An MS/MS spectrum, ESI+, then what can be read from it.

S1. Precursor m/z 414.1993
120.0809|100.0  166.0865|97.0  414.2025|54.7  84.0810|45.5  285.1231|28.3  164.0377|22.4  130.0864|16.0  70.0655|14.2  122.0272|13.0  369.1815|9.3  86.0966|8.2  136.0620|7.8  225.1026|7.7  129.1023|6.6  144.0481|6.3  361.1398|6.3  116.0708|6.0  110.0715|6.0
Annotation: Small ions: 120.0809 C8H10N+, 116.0708 C5H10NO2+, 86.0966 C5H12N+, 84.0810 C5H10N+, 70.0655 C4H8N+. Formula: undetermined. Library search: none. Retention 0.5 min.

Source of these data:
Organism: Mus musculus
Mass spectrometer: QExactive
Strain: DBA/2J
Material: feces
Time: 1 week
Dataset: Mouse Paroxetine administration
Accession: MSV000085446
